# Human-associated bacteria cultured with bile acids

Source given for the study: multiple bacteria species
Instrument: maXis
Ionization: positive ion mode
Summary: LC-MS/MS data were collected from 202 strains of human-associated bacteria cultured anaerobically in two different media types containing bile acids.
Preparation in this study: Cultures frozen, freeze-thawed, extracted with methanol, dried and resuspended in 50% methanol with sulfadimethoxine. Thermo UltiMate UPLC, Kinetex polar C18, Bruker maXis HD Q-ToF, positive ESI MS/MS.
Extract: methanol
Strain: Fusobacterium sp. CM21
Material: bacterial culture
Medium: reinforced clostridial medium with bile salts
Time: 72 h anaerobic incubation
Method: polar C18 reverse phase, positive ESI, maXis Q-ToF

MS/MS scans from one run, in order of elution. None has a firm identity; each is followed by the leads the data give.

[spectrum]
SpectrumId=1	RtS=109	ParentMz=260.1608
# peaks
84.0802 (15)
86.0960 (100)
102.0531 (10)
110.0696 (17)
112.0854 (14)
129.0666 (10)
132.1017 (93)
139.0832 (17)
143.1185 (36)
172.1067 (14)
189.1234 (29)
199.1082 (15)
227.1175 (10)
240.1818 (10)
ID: Likely formula C11H21N3O4 ([M+H]+, ion C11H22N3O4+). Likely class: Carboxylic acids and derivatives.
Ranked candidates for C11H21N3O4 [M+H]+: Ala-Gly-Ile, CCC(C)C(NC(=O)CNC(=O)C(C)N)C(=O)O: 15%; Gly-Ala-Ile, CCC(C)C(NC(=O)C(C)NC(=O)CN)C(=O)O: 12%; Ala-Gly-Leu, CC(C)CC(NC(=O)CNC(=O)C(C)N)C(=O)O: 4%; something else: 69%
Peak formulas, by exact mass: m/z 84.0802 C5H10N+; m/z 86.0960 C5H12N+; m/z 129.0666 C5H9N2O2+; m/z 132.1017 C6H14NO2+; m/z 143.1185 C7H15N2O+; m/z 189.1234 C8H17N2O3+ loss of C3H5NO; m/z 199.1082 C9H15N2O3+ loss of C2H7NO

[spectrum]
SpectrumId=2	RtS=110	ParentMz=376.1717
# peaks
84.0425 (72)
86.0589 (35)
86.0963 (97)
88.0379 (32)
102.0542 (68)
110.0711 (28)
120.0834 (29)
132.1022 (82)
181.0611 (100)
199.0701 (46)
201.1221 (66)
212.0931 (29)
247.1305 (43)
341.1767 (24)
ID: Ion formula probably C15H26N3O8+.
Ranked candidates for C15H25N3O8 [M+H]+: Glu-Asp-Leu, CC(C)CC(NC(=O)C(CC(=O)O)NC(=O)C(N)CCC(=O)O)C(=O)O: 15%; Glu-Asp-Ile, CCC(C)C(NC(=O)C(CC(=O)O)NC(=O)C(N)CCC(=O)O)C(=O)O: 9%; Asp-Glu-Leu, CC(C)CC(NC(=O)C(CCC(=O)O)NC(=O)C(N)CC(=O)O)C(=O)O: 7%; Asp-Glu-Ile, CCC(C)C(NC(=O)C(CCC(=O)O)NC(=O)C(N)CC(=O)O)C(=O)O: 6%; something else: 63%
Peak formulas, by exact mass: m/z 86.0963 C5H12N+; m/z 102.0542 C4H8NO2+; m/z 110.0711 C5H8N3+; m/z 132.1022 C6H14NO2+; m/z 181.0611 C8H9N2O3+; m/z 199.0701 C8H11N2O4+; m/z 201.1221 C9H17N2O3+; m/z 212.0931 C13H12N2O+•; m/z 247.1305 C13H17N3O2+•

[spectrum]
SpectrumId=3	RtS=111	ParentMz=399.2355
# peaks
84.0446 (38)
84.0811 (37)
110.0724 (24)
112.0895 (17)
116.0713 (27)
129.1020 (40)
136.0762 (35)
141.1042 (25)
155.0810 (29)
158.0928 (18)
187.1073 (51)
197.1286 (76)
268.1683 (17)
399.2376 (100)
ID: [M+H]+ of C17H30N6O5; a weak lead is Pyroglutamylisoleucylarginine, CCC(C)C(NC(=O)C1CCC(=O)N1)C(=O)NC(CCCN=C(N)N)C(=O)O or something close to it. A better scan would help confirm this.
Ranked candidates for C17H30N6O5 [M+H]+: Pyroglutamylisoleucylarginine, CCC(C)C(NC(=O)C1CCC(=O)N1)C(=O)NC(CCCN=C(N)N)C(=O)O: 11%; CC(C)CC(NC(=O)C1CCC(=O)N1)C(=O)NC(CCCN=C(N)N)C(=O)O: 6%; something else: 83%
Peak formulas, by exact mass: m/z 84.0446 C4H6NO+; m/z 84.0811 C5H10N+; m/z 116.0713 C5H10NO2+; m/z 129.1020 C6H13N2O+; m/z 136.0762 C8H10NO+; m/z 155.0810 C7H11N2O2+; m/z 158.0928 C6H12N3O2+; m/z 187.1073 C8H15N2O3+; m/z 197.1286 C10H17N2O2+; m/z 399.2376 C17H31N6O5+ precursor

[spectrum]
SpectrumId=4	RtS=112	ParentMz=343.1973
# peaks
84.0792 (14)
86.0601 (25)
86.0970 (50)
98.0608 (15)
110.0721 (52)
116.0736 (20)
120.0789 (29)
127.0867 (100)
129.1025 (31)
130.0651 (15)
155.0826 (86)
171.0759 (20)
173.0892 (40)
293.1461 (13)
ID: Ion formula probably C15H27N4O5+.
Peak formulas, by exact mass: m/z 86.0601 C4H8NO+; m/z 86.0970 C5H12N+; m/z 98.0608 C5H8NO+; m/z 110.0721 C5H8N3+; m/z 127.0867 C6H11N2O+; m/z 129.1025 C6H13N2O+; m/z 130.0651 C9H8N+; m/z 171.0759 C7H11N2O3+

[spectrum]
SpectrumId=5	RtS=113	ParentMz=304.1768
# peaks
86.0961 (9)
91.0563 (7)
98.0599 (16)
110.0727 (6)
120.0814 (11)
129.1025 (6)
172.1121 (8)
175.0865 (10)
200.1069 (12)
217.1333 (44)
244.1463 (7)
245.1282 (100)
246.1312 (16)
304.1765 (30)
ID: Likely N=C(N)NCCCC1NC(=O)C(Cc2ccccc2)NC1=O or a close isomer (C15H21N5O2, [M+H]+).
Ranked candidates for C15H21N5O2 [M+H]+: N=C(N)NCCCC1NC(=O)C(Cc2ccccc2)NC1=O: 73%; something else: 27%
Peak formulas, by exact mass: m/z 86.0961 C5H12N+; m/z 98.0599 C5H8NO+; m/z 120.0814 C8H10N+; m/z 129.1025 C6H13N2O+; m/z 172.1121 C12H14N+; m/z 175.0865 C10H11N2O+; m/z 200.1069 C13H14NO+; m/z 217.1333 C13H17N2O+ loss of C2H5N3O; m/z 245.1282 C14H17N2O2+ loss of CH5N3; m/z 304.1765 C15H22N5O2+ precursor

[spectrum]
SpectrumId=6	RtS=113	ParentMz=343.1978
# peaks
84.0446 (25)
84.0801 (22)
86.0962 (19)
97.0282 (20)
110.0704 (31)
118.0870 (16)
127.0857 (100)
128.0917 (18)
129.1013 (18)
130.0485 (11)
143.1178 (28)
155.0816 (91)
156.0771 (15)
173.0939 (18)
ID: Ion formula probably C15H27N4O5+. A better scan would help confirm this.
Peak formulas, by exact mass: m/z 84.0446 C4H6NO+; m/z 84.0801 C5H10N+; m/z 86.0962 C5H12N+; m/z 97.0282 C5H5O2+; m/z 110.0704 C5H8N3+; m/z 118.0870 C5H12NO2+; m/z 127.0857 C6H11N2O+; m/z 129.1013 C6H13N2O+; m/z 143.1178 C7H15N2O+; m/z 155.0816 C7H11N2O2+; m/z 156.0771 C6H10N3O2+; m/z 173.0939 C10H11N3+•

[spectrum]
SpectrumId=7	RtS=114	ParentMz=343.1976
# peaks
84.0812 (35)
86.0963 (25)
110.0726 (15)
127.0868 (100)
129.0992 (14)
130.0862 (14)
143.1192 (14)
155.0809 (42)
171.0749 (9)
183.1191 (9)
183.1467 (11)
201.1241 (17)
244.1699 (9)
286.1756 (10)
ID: Ion formula probably C15H27N4O5+.
Ranked candidates for C15H26N4O5 [M+H]+: CC(C)CC(NC(=O)CNC(=O)C1CCCN1C(=O)CN)C(=O)O: 10%; CCC(C)C(NC(=O)C1CCCN1C(=O)CN)C(=O)NCC(=O)O (in silico): 4%; CCC(C)C(NC(=O)CNC(=O)C1CCCN1C(=O)CN)C(=O)O (in silico): 3%; something else: 83%
Peak formulas, by exact mass: m/z 84.0812 C5H10N+; m/z 86.0963 C5H12N+; m/z 127.0868 C6H11N2O+; m/z 130.0862 C6H12NO2+; m/z 155.0809 C7H11N2O2+; m/z 201.1241 C9H17N2O3+; m/z 286.1756 C13H24N3O4+ loss of C2H3NO

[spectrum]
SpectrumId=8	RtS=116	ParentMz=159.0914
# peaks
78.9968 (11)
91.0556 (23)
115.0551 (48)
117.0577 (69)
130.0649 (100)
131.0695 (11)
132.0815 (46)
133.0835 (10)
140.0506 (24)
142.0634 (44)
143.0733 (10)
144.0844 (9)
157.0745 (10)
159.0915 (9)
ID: Likely formula C10H10N2 ([M+H]+, ion C10H11N2+). A better scan would help confirm this.
Ranked candidates for C10H10N2 [M+H]+: 1,2,3,4-tetrahydropyrrolo[2,3-b]indole, c1ccc2c3c([nH]c2c1)NCC3: 35%; 3-(aziridin-2-yl)-1H-indole, c1ccc2c(C3CN3)c[nH]c2c1: 13%; 2-(1H-indol-3-yl)ethanimine, N=CCc1c[nH]c2ccccc12: 7%; something else: 45%
Peak formulas, by exact mass: m/z 115.0551 C9H7+ loss of CH4N2; m/z 117.0577 C8H7N+•; m/z 130.0649 C9H8N+ loss of CH3N; m/z 132.0815 C9H10N+ loss of HCN; m/z 143.0733 C10H9N+•; m/z 159.0915 C10H11N2+ precursor

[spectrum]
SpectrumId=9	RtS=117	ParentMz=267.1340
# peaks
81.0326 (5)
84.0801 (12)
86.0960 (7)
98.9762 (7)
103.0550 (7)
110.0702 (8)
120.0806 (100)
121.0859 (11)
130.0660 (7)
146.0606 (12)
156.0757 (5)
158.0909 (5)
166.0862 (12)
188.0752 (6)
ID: Ion formula probably C13H19N2O4+.
Peak formulas, by exact mass: m/z 81.0326 C5H5O+; m/z 84.0801 C5H10N+; m/z 86.0960 C5H12N+; m/z 103.0550 C8H7+; m/z 120.0806 C8H10N+; m/z 130.0660 C9H8N+; m/z 146.0606 C9H8NO+; m/z 166.0862 C9H12NO2+

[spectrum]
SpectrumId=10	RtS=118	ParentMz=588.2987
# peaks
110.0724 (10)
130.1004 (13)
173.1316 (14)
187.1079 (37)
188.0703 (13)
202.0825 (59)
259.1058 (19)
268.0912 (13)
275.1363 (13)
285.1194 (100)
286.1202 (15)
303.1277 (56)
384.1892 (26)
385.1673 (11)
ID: Likely formula C24H41N7O10 ([M+H]+, ion C24H42N7O10+). Likely class: Carboxylic acids and derivatives.
Peak formulas, by exact mass: m/z 173.1316 C13H17+; m/z 187.1079 C8H15N2O3+; m/z 188.0703 C11H10NO2+; m/z 385.1673 C11H25N6O9+

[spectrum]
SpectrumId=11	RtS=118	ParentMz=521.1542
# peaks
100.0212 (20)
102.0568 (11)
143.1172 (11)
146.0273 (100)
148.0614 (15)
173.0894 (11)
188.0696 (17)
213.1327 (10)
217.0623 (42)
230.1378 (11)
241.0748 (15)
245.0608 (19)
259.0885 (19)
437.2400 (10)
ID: No formula scored well. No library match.

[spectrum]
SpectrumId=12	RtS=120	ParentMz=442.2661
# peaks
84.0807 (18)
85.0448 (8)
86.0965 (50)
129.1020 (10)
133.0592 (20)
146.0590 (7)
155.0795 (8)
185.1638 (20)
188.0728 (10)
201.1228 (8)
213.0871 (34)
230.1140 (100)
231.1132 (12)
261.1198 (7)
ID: Ion formula probably C20H36N5O6+.
Peak formulas, by exact mass: m/z 84.0807 C5H10N+; m/z 86.0965 C5H12N+; m/z 129.1020 C6H13N2O+; m/z 201.1228 C9H17N2O3+; m/z 213.0871 C9H13N2O4+; m/z 230.1140 C9H16N3O4+; m/z 231.1132 C13H15N2O2+; m/z 261.1198 C9H17N4O5+

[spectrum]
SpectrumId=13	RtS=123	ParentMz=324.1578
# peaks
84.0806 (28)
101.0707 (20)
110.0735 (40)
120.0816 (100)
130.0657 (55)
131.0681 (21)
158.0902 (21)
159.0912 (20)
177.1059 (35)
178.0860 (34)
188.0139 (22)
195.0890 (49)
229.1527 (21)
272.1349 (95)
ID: Ion formula probably C18H23NNaO3+. A better scan would help confirm this. Much of the strong signal is not assigned to this ion.

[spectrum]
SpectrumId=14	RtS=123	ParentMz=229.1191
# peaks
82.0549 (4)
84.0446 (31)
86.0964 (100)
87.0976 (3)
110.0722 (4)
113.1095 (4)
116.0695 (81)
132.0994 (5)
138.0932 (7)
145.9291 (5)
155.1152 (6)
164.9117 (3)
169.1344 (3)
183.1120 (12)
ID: Composition C10H17N2O4+; not identified further. Likely class: Carboxylic acids and derivatives. A better scan would help confirm this.
Peak formulas, by exact mass: m/z 84.0446 C4H6NO+; m/z 86.0964 C5H12N+; m/z 183.1120 C9H15N2O2+ loss of CH2O2

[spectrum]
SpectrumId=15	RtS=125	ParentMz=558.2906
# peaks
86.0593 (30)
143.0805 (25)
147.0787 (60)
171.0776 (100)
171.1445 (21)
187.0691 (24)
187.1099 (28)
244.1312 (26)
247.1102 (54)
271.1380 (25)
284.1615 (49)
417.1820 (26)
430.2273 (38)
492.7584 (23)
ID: Likely formula C23H39N7O9 ([M+H]+, ion C23H40N7O9+). A better scan would help confirm this.
Peak formulas, by exact mass: m/z 86.0593 C4H8NO+; m/z 147.0787 C8H9N3+•; m/z 187.0691 C5H9N5O3+•; m/z 187.1099 C11H13N3+•; m/z 244.1312 C11H14N7+; m/z 247.1102 C16H13N3+•; m/z 271.1380 C10H23O8+
